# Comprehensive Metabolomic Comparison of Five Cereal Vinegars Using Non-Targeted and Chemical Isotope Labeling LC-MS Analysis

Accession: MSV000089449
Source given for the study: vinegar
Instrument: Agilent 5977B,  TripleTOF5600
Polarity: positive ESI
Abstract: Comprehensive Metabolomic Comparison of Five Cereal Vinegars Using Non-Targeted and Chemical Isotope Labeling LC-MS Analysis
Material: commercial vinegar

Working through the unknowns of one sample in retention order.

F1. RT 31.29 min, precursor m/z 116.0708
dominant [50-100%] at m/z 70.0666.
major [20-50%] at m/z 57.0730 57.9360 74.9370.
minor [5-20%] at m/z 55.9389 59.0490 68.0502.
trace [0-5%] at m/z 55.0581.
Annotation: The ion is C5H10NO2+. Much of the strong signal is not assigned to this ion.

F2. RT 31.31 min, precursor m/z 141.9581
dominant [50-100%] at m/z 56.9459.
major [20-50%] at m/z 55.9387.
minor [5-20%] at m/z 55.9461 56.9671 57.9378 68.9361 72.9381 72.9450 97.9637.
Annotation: Reads as inorganic or metal-containing ion.

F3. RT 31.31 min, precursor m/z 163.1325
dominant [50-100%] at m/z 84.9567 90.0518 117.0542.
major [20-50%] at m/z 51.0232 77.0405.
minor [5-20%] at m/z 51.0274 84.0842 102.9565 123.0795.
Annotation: No confident formula. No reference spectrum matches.

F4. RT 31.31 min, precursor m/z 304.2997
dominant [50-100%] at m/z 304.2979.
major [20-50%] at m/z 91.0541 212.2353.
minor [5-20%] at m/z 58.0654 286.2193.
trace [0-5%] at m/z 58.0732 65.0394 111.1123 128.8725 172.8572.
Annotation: The ion is C21H38N+. A better scan would help confirm this.

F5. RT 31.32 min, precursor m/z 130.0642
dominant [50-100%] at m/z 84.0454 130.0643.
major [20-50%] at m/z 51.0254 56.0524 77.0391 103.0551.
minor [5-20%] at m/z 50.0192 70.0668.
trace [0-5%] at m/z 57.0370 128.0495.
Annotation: The ion is C9H8N+.

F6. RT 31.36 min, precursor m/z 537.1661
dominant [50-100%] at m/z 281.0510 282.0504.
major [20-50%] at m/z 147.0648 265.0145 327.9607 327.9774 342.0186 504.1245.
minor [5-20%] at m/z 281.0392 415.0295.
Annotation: Reads as siloxane background ion.

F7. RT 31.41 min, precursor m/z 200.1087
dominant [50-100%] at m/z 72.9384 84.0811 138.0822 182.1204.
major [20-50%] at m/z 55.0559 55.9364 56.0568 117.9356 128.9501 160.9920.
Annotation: Low-mass fragments fit 84.0811 C5H10N+. Often a marker: 84.0811 (lysine or pipecolate immonium); isomers are possible. No confident formula. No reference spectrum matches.

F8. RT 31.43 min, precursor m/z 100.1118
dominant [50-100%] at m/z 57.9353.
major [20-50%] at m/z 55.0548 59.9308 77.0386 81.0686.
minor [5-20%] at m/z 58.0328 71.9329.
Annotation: Ion formula probably C6H14N+. Much of the strong signal is not assigned to this ion.

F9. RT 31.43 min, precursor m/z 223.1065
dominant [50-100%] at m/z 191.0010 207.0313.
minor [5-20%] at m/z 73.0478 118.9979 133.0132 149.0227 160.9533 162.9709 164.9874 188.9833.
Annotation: Reads as siloxane background ion.

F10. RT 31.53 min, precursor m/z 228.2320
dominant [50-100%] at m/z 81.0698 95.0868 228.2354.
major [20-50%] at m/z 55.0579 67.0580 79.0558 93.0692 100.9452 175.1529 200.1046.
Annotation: No confident formula. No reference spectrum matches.

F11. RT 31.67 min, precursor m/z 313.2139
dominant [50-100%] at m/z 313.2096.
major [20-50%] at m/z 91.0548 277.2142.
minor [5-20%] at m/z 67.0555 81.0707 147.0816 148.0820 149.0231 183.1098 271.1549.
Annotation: Low-mass fragments fit 91.0548 C7H7+, 81.0707 C6H9+, 67.0555 C5H7+. Often a marker: 91.0548 (benzyl or tropylium); isomers are possible. No confident formula. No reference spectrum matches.

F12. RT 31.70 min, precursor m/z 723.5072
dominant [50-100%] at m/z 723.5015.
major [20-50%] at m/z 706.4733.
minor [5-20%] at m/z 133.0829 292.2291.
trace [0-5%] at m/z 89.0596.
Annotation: Ion formula probably C37H72NO12+. The selected precursor is its M+1 isotope peak.

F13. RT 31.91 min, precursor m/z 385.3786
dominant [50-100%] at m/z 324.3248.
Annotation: C23H49N2O2+; most likely C23H48N2O2 as [M+H]+. No structure assigned.
Structure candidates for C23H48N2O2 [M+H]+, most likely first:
- 26% N,N-dimethyl-3-(octadecanoylamino)propan-1-amine oxide, CCCCCCCCCCCCCCCCCC(=O)NCCC[N+](C)(C)[O-]
- 6% N-[2-(2-hydroxyethylamino)ethyl]nonadecanamide, CCCCCCCCCCCCCCCCCCC(=O)NCCNCCO
- 68% none of these
Assigned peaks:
- 324.3248 = C21H42NO+

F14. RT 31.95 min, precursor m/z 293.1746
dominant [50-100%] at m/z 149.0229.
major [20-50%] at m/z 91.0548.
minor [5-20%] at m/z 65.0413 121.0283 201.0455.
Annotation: [M+H]+ of C17H24O4; a weak lead is 2-nonoxycarbonylbenzoic acid, CCCCCCCCCOC(=O)c1ccccc1C(=O)O or something close to it. Likely class: Benzene and substituted derivatives.
Structure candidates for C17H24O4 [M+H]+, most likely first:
- 9% 2-nonoxycarbonylbenzoic acid, CCCCCCCCCOC(=O)c1ccccc1C(=O)O
- 8% monoisononyl phthalate, CC(C)CCCCCCOC(=O)c1ccccc1C(=O)O
- 83% none of these
Assigned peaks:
- 91.0548 = C7H7+
- 121.0283 = C7H5O2+
- 149.0229 = C8H5O3+

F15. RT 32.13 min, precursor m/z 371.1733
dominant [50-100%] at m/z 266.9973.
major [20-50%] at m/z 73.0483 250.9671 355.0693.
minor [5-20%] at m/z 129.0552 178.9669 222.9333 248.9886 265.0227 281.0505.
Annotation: Low-mass fragments fit 129.0552 C6H9O3+. No confident formula. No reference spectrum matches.

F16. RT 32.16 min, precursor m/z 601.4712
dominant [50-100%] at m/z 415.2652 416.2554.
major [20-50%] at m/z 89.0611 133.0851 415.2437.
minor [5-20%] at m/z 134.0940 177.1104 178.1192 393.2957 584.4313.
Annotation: The ion is C30H66NO10+. The selected precursor is its M+1 isotope peak.

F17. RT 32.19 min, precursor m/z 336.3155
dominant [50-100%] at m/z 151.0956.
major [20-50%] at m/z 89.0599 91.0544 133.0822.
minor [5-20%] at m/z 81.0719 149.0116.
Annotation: Low-mass fragments fit 91.0544 C7H7+, 89.0599 C4H9O2+. Often a marker: 91.0544 (benzyl or tropylium), 89.0599 (polyethylene glycol unit); isomers are possible. No confident formula. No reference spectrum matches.

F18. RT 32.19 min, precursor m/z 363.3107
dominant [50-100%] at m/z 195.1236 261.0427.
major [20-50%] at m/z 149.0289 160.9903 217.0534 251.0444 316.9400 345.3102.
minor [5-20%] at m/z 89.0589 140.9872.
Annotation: Low-mass fragments fit 89.0589 C4H9O2+. Often a marker: 89.0589 (polyethylene glycol unit); isomers are possible. No confident formula. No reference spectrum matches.

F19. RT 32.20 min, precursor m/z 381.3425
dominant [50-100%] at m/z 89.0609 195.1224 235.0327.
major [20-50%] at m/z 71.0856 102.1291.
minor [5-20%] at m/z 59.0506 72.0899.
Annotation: Low-mass fragments fit 89.0609 C4H9O2+, 71.0856 C5H11+. Often a marker: 89.0609 (polyethylene glycol unit); isomers are possible. No confident formula. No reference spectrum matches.

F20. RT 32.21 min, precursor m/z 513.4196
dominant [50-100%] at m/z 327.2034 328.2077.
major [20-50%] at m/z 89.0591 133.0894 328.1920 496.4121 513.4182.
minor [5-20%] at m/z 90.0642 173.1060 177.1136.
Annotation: The ion is C26H58NO8+. Likely class: Organooxygen compounds. The selected precursor is its M+1 isotope peak.

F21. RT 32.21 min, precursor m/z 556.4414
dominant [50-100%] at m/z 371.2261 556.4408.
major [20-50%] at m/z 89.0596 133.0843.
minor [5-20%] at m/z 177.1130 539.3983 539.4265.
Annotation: [M+NH4]+ of C28H58O9; a weak lead is Octaethylene glycol monododecyl ether, CCCCCCCCCCCCOCCOCCOCCOCCOCCOCCOCCOCCO or something close to it. Likely class: Organooxygen compounds. A better scan would help confirm this.
Structure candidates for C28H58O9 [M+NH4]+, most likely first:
- 66% Octaethylene glycol monododecyl ether, CCCCCCCCCCCCOCCOCCOCCOCCOCCOCCOCCOCCO
- 34% none of these
Assigned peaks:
- 89.0596 = C4H9O2+
- 177.1130 = C8H17O4+
- 371.2261 = C16H35O9+
- 556.4408 = precursor

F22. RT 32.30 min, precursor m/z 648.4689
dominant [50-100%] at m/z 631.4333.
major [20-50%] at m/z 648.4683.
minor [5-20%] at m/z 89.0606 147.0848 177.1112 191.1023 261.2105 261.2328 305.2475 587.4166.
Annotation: Low-mass fragments fit 89.0606 C4H9O2+. No confident formula. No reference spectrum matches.

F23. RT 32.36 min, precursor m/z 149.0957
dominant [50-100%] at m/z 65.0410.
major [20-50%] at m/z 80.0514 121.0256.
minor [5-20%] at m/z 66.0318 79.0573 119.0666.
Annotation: Ion formula probably C10H13O+. Much of the strong signal is not assigned to this ion.

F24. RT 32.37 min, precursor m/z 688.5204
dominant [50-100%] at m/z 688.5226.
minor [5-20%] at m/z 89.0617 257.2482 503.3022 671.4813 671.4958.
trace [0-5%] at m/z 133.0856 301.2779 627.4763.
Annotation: Ion formula probably C34H74NO12+.
Assigned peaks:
- 133.0856 = C6H13O3+
- 257.2482 = C16H33O2+
- 301.2779 = C21H35N+•
- 671.4958 = C34H71O12+
- 688.5226 = precursor

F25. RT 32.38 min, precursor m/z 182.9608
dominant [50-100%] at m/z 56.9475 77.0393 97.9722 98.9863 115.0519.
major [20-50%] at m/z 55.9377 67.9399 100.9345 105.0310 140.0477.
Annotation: Reads as inorganic or metal-containing ion.

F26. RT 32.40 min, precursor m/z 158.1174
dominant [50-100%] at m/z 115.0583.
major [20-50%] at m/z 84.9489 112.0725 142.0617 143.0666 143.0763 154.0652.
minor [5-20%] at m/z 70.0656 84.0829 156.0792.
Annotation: Ion formula probably C8H16NO2+.

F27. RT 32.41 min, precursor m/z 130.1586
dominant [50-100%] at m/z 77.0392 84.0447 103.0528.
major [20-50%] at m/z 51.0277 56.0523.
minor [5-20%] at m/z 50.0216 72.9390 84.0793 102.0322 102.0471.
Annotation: The ion is C8H20N+. Much of the strong signal is not assigned to this ion.

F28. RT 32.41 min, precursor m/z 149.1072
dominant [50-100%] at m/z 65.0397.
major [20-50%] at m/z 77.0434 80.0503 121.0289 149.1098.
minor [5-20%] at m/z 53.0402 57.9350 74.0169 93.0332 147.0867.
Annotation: C9H13N2+; most likely C9H12N2 as [M+H]+. No structure assigned.

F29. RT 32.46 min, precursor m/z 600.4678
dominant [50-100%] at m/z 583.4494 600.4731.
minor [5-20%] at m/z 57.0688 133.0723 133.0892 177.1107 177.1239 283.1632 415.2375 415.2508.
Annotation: The ion is C30H66NO10+. A better scan would help confirm this.

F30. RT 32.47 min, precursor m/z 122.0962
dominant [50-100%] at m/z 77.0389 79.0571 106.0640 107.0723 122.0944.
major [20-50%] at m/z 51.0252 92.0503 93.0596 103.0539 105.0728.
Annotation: Precursor loses C2H7N to 77.0389. Ranked ion formulas (unconfirmed): C8H12N+ 0.72. If right, neutral C8H11N, [M+H]+. Assuming C8H12N+: fragments: 106.0640 C7H8N+, 92.0503 C6H6N+, 77.0389 C6H5+. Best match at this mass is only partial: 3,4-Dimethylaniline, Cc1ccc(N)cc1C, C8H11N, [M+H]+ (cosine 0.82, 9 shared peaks).
